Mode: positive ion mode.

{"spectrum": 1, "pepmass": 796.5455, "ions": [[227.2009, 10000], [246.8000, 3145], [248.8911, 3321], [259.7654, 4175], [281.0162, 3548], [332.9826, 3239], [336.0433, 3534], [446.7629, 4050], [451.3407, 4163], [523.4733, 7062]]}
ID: Unknown. Elutes at 14.9 min. CE 35.

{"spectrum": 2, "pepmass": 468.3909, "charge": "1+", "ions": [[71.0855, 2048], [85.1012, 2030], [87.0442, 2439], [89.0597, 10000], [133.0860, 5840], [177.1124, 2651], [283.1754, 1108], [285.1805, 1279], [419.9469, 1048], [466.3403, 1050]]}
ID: C24H54NO7+; most likely C24H50O7 as [M+NH4]+. No structure assigned. Elutes at 14.9 min. CE 35.
Fragment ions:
- 283.1754 C12H27O7+
- 87.0442 C4H7O2+
- 85.1012 C6H13+
- 71.0855 C5H11+
Ranked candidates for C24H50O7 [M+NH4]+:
- Hexaethylene glycol monododecyl ether, CCCCCCCCCCCCOCCOCCOCCOCCOCCOCCO: 9%
- CCCCCCCCCCC(C)OCCOCCOCCOCCOCCOCCO (in silico): 5%
- CCCCCCCC(CCCC)OCCOCCOCCOCCOCCOCCO: 4%
- not listed: 82%

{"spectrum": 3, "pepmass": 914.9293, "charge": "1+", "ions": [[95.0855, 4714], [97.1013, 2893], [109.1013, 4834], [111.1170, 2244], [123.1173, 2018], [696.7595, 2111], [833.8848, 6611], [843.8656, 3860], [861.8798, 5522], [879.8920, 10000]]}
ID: Best ion formula, uncertain: C61H120NO3+. Elutes at 14.9 min. CE 35.
Fragment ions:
- 879.8920 C61H115O2+ (H2O + NH3 lost)
- 861.8798 C61H113O+ (2 H2O + NH3 lost)
- 833.8848 C60H113+ (CH7NO3 lost)
- 123.1173 C9H15+
- 111.1170 C8H15+
- 109.1013 C8H13+
- 97.1013 C7H13+
- 95.0855 C7H11+
Ranked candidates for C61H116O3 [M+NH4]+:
- C=C1C(=O)OC(C)(CCCCCCCCCCCCCCCCCCCCCCCCCCCCCCCCCCCCCCCCCCCC=CCCCCCCCCCC)C1O (in silico): 17%
- not listed: 83%

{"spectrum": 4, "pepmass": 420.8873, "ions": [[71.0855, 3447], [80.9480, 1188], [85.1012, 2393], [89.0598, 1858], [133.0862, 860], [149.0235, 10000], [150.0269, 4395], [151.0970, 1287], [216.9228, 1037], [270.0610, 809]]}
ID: Small ions: 151.0970 C6H15O4+, 89.0598 C4H9O2+, 85.1012 C6H13+, 71.0855 C5H11+. Commonly read as 89.0598 (polyethylene glycol unit), though other structures fit. Elutes at 14.9 min. CE 35.

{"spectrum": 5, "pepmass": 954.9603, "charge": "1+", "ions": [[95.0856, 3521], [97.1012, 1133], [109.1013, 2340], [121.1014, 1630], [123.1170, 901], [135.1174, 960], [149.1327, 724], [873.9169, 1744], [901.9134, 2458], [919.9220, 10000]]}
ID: Mass differences fit H2O + NH3 to 919.9220. Small ions: 149.1327 C11H17+, 135.1174 C10H15+, 123.1170 C9H15+, 121.1014 C9H13+, 109.1013 C8H13+, 97.1012 C7H13+, 95.0856 C7H11+. Elutes at 14.9 min. CE 35.

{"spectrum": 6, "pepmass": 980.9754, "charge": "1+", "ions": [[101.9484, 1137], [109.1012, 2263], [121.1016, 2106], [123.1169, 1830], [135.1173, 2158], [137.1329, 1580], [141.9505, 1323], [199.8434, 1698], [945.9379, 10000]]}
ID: Mass differences fit H2O + NH3 to 945.9379. Small ions: 137.1329 C10H17+, 135.1173 C10H15+, 123.1169 C9H15+, 121.1016 C9H13+, 109.1012 C8H13+. Elutes at 15.0 min. CE 35.

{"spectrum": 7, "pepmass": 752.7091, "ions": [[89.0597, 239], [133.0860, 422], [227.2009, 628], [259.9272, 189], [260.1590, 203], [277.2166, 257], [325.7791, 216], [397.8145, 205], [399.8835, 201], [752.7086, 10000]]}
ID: Small ions: 89.0597 C4H9O2+. Commonly read as 89.0597 (polyethylene glycol unit), though other structures fit. Elutes at 15.0 min. CE 35.

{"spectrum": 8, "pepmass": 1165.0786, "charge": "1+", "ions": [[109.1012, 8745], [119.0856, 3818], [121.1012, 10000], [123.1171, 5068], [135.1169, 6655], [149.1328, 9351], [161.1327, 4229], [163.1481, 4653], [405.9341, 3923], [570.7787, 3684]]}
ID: Small ions: 163.1481 C12H19+, 161.1327 C12H17+, 149.1328 C11H17+, 135.1169 C10H15+, 123.1171 C9H15+, 121.1012 C9H13+, 119.0856 C9H11+, 109.1012 C8H13+. Elutes at 15.0 min. CE 35.

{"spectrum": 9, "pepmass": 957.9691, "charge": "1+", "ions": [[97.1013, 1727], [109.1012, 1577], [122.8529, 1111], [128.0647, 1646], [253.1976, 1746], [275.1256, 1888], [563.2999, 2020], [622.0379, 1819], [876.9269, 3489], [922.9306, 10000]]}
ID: Mass differences fit H2O + NH3 to 922.9306. Small ions: 109.1012 C8H13+, 97.1013 C7H13+. Elutes at 15.0 min. CE 35.

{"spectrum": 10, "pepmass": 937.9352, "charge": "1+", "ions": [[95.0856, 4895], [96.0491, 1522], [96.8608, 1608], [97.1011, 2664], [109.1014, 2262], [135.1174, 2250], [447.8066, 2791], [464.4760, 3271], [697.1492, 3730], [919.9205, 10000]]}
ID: Small ions: 135.1174 C10H15+, 109.1014 C8H13+, 97.1011 C7H13+, 95.0856 C7H11+. Elutes at 15.0 min. CE 35.

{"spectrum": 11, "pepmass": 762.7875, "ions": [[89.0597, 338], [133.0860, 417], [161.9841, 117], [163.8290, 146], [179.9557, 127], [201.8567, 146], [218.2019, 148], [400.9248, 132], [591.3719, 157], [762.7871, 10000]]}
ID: Small ions: 89.0597 C4H9O2+. Commonly read as 89.0597 (polyethylene glycol unit), though other structures fit. Elutes at 15.0 min. CE 35.

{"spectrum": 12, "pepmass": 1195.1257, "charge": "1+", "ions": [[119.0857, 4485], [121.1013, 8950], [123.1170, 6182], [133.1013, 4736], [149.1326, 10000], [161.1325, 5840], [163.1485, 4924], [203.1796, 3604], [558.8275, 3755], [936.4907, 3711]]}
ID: Small ions: 163.1485 C12H19+, 161.1325 C12H17+, 149.1326 C11H17+, 123.1170 C9H15+, 121.1013 C9H13+, 119.0857 C9H11+. Elutes at 15.0 min. CE 35.

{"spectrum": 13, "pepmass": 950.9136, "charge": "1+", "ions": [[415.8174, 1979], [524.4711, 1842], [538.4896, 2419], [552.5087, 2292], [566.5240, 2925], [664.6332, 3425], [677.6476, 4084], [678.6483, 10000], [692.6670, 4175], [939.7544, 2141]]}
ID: Ion formula C60H120NO6+; adduct and structure open. Elutes at 15.0 min. CE 35.

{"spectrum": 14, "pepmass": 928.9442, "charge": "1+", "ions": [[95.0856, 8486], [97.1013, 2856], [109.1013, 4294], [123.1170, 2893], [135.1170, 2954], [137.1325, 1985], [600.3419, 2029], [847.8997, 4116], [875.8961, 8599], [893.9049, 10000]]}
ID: Mass differences fit H2O + NH3 to 893.9049. Small ions: 137.1325 C10H17+, 135.1170 C10H15+, 123.1170 C9H15+, 109.1013 C8H13+, 97.1013 C7H13+, 95.0856 C7H11+. Elutes at 15.0 min. CE 35.

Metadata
Sample origin: Homo sapiens
Mass spectrometer: Obitrap ID-X Tribrid
Material: tibial bone
Clinical group: deceased body donor
Method: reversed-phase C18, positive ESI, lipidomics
Time: 219 days post-mortem
Decomposition stage: Skeletonised
Study: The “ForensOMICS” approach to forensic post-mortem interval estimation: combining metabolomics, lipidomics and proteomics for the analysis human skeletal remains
